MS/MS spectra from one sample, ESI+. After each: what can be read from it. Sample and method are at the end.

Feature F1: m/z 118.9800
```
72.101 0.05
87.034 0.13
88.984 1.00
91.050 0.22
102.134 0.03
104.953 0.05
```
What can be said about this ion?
Likely inorganic or metal-containing ion. This scan alone may not settle the call. RT = 10.2 min

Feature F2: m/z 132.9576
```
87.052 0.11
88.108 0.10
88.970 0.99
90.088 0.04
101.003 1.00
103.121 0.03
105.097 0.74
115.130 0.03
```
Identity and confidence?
Likely inorganic or metal-containing ion. This scan alone may not settle the call. RT = 10.3 min

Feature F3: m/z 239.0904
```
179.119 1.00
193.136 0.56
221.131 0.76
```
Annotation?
Tentative composition C12H15O5+. This scan alone may not settle the call. Much of the strong signal is not assigned to this ion. RT = 10.2 min

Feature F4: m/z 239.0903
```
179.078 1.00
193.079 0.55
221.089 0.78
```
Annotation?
Tentative composition C12H15O5+. This scan alone may not settle the call. Much of the strong signal is not assigned to this ion. RT = 10.3 min

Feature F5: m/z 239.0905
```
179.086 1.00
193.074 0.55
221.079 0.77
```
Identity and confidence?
Tentative composition C12H15O5+. This scan alone may not settle the call. Much of the strong signal is not assigned to this ion. RT = 10.2 min

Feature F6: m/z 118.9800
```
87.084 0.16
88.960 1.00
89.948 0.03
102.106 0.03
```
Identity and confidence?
Likely inorganic or metal-containing ion. This scan alone may not settle the call. RT = 10.3 min

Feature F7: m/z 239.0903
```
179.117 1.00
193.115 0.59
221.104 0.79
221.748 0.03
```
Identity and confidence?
The ion is C12H15O5+. This scan alone may not settle the call. Much of the strong signal is not assigned to this ion. RT = 10.3 min

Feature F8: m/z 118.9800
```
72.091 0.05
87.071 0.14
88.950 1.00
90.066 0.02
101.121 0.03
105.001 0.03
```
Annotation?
Likely inorganic or metal-containing ion. RT = 10.3 min

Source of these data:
Organism or sample type: Homo sapiens
Mass spectrometer: LTQ Orbitrap Velos (Thermo Scientific)
Material: maternal plasma
Study: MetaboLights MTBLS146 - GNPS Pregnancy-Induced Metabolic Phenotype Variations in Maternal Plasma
